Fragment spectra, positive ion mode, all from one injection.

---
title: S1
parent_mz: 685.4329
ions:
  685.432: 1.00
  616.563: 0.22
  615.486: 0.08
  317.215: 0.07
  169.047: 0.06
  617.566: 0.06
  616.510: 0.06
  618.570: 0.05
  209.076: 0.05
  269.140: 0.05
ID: Unassigned. Observed at 12.5 min.

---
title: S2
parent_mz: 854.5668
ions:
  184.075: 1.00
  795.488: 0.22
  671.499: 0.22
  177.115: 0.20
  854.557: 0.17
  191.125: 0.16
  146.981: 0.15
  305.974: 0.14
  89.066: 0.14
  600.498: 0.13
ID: Tentative composition C50H81NO8P+. This scan alone may not settle the call. Observed at 9.1 min.

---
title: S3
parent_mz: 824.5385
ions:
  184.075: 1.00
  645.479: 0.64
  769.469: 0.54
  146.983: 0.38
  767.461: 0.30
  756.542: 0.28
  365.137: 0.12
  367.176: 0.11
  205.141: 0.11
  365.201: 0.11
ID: Tentative composition C45H79NO10P+. Observed at 9.7 min.

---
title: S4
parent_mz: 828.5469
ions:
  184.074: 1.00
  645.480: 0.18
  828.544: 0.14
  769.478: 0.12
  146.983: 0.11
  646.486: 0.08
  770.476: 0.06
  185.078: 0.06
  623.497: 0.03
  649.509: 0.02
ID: Tentative composition C46H80NNaO8P+. Likely class: Glycerophospholipids. Observed at 9.2 min.
Assigned peaks: 146.983: C2H5NaO4P+ | 770.476: C42H70NNaO8P+ (C4H10 lost)

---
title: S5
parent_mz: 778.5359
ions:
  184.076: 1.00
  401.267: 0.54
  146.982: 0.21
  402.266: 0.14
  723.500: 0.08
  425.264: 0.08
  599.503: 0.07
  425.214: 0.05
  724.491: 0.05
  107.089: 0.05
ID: Likely formula C44H76NO8P ([M+H]+, ion C44H77NO8P+). This scan alone may not settle the call. Observed at 7.8 min.
Assigned peaks: 401.267: C18H42O7P+ | 402.266: C24H36NO4+ | 425.214: C29H29O3+ | 723.500: C41H72O8P+ (C3H5N lost)

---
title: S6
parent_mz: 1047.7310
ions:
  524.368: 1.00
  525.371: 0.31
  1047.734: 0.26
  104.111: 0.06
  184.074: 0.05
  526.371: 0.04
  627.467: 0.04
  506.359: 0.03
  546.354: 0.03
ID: Ion formula C52H109N2O14P2+; adduct and structure open. Some main peaks are unassigned, so the spectrum may be mixed. Observed at 7.2 min.

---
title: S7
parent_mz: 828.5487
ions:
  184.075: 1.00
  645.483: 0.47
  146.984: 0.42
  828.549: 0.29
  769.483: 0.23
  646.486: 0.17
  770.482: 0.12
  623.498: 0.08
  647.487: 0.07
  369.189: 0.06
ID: Tentative composition C46H80NNaO8P+. Likely class: Glycerophospholipids. Observed at 9.7 min.
Assigned peaks: 146.984: C4H4O4P+ | 769.483: C43H71NaO8P+ (C3H9N lost) | 828.549: C46H80NNaO8P+ precursor

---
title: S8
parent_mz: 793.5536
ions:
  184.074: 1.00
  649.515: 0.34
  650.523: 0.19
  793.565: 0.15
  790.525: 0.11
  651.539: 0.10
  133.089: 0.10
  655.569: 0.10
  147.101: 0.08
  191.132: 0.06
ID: Tentative composition C45H79NO8P+. What was isolated is the M+1 isotope of that ion. Observed at 9.7 min.

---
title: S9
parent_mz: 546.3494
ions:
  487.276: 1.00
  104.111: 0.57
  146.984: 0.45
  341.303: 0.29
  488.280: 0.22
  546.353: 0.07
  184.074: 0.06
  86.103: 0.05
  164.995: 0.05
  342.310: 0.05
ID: Ion formula C26H54NNaO7P+; adduct and structure open. This scan alone may not settle the call. Observed at 7.2 min.

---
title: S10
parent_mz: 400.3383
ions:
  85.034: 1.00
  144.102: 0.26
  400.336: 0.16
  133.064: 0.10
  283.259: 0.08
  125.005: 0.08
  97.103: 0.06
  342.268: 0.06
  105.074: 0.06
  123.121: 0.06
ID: Tentative composition C23H46NO4+. Some main peaks are unassigned, so the spectrum may be mixed. Observed at 7.4 min.

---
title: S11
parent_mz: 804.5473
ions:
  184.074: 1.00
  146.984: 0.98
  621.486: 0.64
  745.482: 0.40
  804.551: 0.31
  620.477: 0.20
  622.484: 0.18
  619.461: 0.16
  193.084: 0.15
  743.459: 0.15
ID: Probably PC 38:7, C46H78NO8P, as [M+H]+. Observed at 11.6 min.

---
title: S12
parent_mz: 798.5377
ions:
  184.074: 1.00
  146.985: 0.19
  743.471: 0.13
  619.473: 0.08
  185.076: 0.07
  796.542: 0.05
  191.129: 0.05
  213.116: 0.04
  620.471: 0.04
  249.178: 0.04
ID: Tentative composition C47H77NO7P+. Observed at 9.2 min.
Assigned peaks: 146.985: C4H4O4P+ | 191.129: C9H19O4+ | 620.471: C40H62NO4+

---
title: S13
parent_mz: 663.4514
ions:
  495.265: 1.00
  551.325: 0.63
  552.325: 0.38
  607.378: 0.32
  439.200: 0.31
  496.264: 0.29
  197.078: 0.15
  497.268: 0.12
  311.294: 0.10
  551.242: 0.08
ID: Tentative composition C42H64O4P+. Observed at 12.0 min.

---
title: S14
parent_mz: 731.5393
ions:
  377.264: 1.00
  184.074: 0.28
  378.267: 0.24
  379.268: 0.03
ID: Tentative composition C42H76NaO8+. This scan alone may not settle the call. Observed at 7.8 min.

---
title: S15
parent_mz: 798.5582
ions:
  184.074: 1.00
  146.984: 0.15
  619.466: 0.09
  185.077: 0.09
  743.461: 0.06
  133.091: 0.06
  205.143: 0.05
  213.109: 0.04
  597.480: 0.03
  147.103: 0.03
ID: Likely formula C44H80NO9P ([M+H]+, ion C44H81NO9P+). Likely class: Glycerophospholipids. Observed at 9.3 min.
Assigned peaks: 146.984: C4H4O4P+

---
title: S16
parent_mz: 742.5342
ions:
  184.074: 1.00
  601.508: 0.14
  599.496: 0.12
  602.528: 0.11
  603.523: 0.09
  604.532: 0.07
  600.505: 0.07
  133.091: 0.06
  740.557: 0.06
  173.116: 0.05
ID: Tentative composition C41H77NO8P+. Likely class: Glycerophospholipids. Observed at 8.8 min.
Assigned peaks: 602.528: C35H73NO4P+ | 604.532: C38H70NO4+

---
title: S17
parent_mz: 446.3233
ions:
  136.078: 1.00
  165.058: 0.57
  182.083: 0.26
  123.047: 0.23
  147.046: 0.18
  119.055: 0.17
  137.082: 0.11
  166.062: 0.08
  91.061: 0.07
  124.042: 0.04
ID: Ion formula C27H44NO4+; adduct and structure open. This scan alone may not settle the call. Some main peaks are unassigned, so the spectrum may be mixed. Observed at 7.9 min.

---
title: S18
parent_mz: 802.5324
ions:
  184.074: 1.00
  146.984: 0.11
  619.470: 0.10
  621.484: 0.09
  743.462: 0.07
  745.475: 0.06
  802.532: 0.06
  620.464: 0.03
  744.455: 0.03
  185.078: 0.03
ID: Probably PC 38:8, C46H76NO8P, as [M+H]+. Observed at 9.6 min.
Assigned peaks: 146.984: C4H4O4P+

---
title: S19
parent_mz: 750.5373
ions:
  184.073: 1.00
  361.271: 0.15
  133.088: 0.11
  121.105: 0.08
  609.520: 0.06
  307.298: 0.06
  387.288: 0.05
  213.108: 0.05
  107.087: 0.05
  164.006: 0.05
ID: Tentative composition C43H77NO7P+. Likely class: Glycerophospholipids. Observed at 9.2 min.
Assigned peaks: 107.087: C8H11+

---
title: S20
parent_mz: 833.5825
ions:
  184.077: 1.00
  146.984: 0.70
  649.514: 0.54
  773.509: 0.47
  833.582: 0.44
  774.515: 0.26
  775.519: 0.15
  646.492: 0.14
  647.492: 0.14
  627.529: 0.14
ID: Probably PC 40:7, C48H82NO8P, as [M+H]+. What was isolated is the M+1 isotope of that ion. Observed at 8.7 min.

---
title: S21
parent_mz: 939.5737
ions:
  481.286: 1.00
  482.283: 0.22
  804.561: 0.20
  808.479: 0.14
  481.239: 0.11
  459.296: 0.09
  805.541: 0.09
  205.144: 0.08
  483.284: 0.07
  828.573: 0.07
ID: Likely formula C28H43O3P ([2M+Na]+, ion C56H86NaO6P2+). Likely class: Benzene and substituted derivatives. Another ion of the same compound would help confirm this. Observed at 9.7 min.
Assigned peaks: 482.283: C33H38O3+• | 808.479: C49H71NaO4P2+•

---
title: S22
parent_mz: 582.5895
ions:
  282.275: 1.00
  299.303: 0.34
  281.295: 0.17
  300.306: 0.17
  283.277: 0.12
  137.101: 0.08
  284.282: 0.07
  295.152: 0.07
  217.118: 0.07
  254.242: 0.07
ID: Tentative composition C36H76N3O2+. This scan alone may not settle the call. Some main peaks are unassigned, so the spectrum may be mixed. Observed at 10.1 min.

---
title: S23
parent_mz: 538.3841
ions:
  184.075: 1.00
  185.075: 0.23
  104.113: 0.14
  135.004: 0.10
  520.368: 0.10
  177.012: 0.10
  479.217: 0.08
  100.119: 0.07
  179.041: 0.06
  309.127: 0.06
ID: Tentative composition C27H57NO7P+. This scan alone may not settle the call. Observed at 7.6 min.

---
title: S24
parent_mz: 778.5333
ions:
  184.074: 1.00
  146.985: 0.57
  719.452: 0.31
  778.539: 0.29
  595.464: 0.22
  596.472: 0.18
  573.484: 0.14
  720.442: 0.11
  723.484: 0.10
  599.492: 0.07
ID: Likely formula C44H76NO8P ([M+H]+, ion C44H77NO8P+). Likely class: Glycerophospholipids. Observed at 11.2 min.
Assigned peaks: 146.985: C4H4O4P+ | 595.464: C38H61NO4+• | 596.472: C38H62NO4+ | 778.539: C44H77NO8P+ precursor

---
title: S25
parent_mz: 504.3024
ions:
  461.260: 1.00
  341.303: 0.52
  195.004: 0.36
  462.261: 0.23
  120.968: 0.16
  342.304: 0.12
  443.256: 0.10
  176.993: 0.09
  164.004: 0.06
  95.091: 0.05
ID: Ion formula C23H48NNaO7P+; adduct and structure open. This scan alone may not settle the call. Observed at 7.1 min.

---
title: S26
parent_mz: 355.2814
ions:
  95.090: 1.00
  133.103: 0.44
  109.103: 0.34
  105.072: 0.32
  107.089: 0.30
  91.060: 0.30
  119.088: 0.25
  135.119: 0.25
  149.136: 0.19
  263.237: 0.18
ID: Tentative composition C21H39O4+. Another ion of the same compound would help confirm this. Some main peaks are unassigned, so the spectrum may be mixed. Observed at 7.8 min.

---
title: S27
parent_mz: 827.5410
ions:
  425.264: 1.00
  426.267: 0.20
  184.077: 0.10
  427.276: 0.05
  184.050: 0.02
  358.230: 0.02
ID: Tentative composition C50H76NaO8+. This scan alone may not settle the call. Observed at 7.7 min.

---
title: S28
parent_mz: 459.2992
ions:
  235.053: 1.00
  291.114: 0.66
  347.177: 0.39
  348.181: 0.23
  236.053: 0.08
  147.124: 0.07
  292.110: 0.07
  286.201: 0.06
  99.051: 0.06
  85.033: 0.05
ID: Tentative composition C28H44O3P+. Another ion of the same compound would help confirm this. Observed at 9.6 min.

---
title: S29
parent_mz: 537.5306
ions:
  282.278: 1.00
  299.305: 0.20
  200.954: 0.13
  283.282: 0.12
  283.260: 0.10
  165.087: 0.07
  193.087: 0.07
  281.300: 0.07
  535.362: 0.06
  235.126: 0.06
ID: Tentative composition C34H69N2O2+. This scan alone may not settle the call. Observed at 10.3 min.

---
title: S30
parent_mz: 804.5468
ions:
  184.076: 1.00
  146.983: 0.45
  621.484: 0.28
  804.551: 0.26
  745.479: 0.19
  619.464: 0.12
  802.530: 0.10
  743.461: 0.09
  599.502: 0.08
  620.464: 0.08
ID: Ion formula C44H80NNaO8P+; adduct and structure open. Observed at 10.5 min.

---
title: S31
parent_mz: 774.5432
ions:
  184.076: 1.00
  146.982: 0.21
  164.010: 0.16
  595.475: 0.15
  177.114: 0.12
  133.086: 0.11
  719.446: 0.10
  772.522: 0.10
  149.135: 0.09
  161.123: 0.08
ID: Fragments with one fitting formula: 133.086 C6H13O3+. Observed at 9.8 min.

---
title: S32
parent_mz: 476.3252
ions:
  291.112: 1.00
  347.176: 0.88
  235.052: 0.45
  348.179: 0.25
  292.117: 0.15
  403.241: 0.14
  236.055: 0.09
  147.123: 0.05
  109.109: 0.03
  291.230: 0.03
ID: Tentative composition C28H47NO3P+. Another ion of the same compound would help confirm this. Observed at 9.7 min.

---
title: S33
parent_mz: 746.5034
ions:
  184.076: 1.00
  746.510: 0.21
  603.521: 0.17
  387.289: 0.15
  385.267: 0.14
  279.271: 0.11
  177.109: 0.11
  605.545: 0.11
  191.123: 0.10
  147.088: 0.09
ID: Tentative composition C41H74NNaO7P+. Observed at 9.8 min.
Assigned peaks: 387.289: C23H40NaO3+ | 746.510: C41H74NNaO7P+ precursor

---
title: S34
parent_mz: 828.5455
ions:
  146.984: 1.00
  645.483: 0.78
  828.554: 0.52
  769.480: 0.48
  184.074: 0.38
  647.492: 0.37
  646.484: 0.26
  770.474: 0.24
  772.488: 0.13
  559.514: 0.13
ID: Likely formula C46H80NO8P ([M+Na]+, ion C46H80NNaO8P+). Likely class: Glycerophospholipids. Observed at 10.2 min.
Assigned peaks: 146.984: C4H4O4P+ | 559.514: C40H65N+• | 769.480: C43H71NaO8P+ (C3H9N lost) | 828.554: C46H80NNaO8P+ precursor

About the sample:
Sample origin: Mus musculus
Instrument: maXis 4G
Preparation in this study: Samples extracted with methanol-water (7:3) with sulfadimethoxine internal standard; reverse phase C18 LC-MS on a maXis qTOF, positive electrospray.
Treatment: PLT bile acid gavage
Extract: methanol-water (7:3)
Material: liver
Data set: Bile acids gavage experiment
Accession: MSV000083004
